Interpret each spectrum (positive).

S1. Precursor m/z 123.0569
- strong (> 15 %): 80.0518 / 96.0453 / 106.0302 / 123.0584
- weak (≤ 15 %): 78.0352 / 95.0457 / 111.0353 / 116.9695
Call: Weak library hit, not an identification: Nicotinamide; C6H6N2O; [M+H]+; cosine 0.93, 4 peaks. Tentative formulas, best first: C6H7N2O+ 0.75. The first would be C6H6N2O as [M+H]+. Under C6H7N2O+: fragments: 106.0302 C6H4NO+, 96.0453 C5H6NO+, 80.0518 C5H6N+, 78.0352 C5H4N+. Neutral losses: NH3 to 106.0302, HNCO to 80.0518, CH3NO to 78.0352. RT = 84 s

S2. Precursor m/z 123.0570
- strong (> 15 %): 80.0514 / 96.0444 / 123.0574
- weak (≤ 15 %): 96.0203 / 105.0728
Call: Likely Nicotinamide, NC(=O)c1cccnc1 or a close isomer (C6H6N2O, [M+H]+). Class: Pyridines and derivatives. RT = 86 s.
Chance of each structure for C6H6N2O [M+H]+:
- 49% Nicotinamide, NC(=O)c1cccnc1
- 15% Isonicotinamide, NC(=O)c1ccncc1
- 36% none of these
Fragment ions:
- 123.0574 C6H7N2O+ (precursor)
- 96.0444 C5H6NO+
- 80.0514 C5H6N+

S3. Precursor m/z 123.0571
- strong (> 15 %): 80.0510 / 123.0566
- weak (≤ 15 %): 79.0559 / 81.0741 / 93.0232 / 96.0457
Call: [M+H]+ of C6H6N2O, probably Nicotinamide, NC(=O)c1cccnc1. This scan alone may not settle the call. RT = 87 s.
Chance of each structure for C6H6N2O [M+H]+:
- 71% Nicotinamide, NC(=O)c1cccnc1
- 3% Isonicotinamide, NC(=O)c1ccncc1
- 26% none of these
Fragment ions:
- 123.0566 C6H7N2O+ (precursor)
- 96.0457 C5H6NO+
- 80.0510 C5H6N+

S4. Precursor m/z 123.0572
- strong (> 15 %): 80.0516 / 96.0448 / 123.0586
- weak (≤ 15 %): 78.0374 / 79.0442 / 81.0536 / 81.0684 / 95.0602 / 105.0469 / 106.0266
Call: Neutral losses: HNCO to 80.0516, CH3NO to 78.0374. Low-mass fragments fit 80.0516 C5H6N+. RT = 89 s

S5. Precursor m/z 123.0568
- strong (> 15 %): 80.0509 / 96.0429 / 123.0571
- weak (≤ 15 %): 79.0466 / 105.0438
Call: Ion C6H7N2O+, likely [M+H]+ of C6H6N2O; structure open. This scan alone may not settle the call. RT = 92 s.
Chance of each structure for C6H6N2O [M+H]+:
- 42% Nicotinamide, NC(=O)c1cccnc1
- 23% Isonicotinamide, NC(=O)c1ccncc1
- 35% none of these
Fragment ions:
- 123.0571 C6H7N2O+ (precursor)
- 80.0509 C5H6N+

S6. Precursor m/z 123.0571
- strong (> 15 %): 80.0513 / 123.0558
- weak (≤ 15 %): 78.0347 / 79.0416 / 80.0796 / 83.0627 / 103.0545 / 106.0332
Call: Neutral losses: HNCO to 80.0513. Low-mass fragments fit 83.0627 C4H7N2+, 80.0513 C5H6N+. RT = 93 s

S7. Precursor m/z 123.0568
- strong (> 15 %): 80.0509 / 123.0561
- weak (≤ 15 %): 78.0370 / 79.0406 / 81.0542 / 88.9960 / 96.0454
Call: [M+H]+ of C6H6N2O, probably Nicotinamide, NC(=O)c1cccnc1. Class: Pyridines and derivatives. RT = 95 s.
Chance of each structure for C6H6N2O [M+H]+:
- 89% Nicotinamide, NC(=O)c1cccnc1
- 11% none of these
Fragment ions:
- 123.0561 C6H7N2O+ (precursor)
- 96.0454 C5H6NO+
- 80.0509 C5H6N+

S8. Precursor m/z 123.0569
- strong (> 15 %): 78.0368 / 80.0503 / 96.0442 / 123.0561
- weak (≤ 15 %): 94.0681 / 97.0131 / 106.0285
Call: [M+H]+ of C6H6N2O, probably Nicotinamide, NC(=O)c1cccnc1. Class: Pyridines and derivatives. This scan alone may not settle the call. RT = 96 s.
Chance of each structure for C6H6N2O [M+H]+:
- 82% Nicotinamide, NC(=O)c1cccnc1
- 18% none of these
Fragment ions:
- 123.0561 C6H7N2O+ (precursor)
- 106.0285 C6H4NO+
- 96.0442 C5H6NO+
- 80.0503 C5H6N+

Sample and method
Sample origin: Mus musculus
Instrument: maXis
Sample: material: heart tissue; health: acute Trypanosoma cruzi infection (Chagas disease)
Title: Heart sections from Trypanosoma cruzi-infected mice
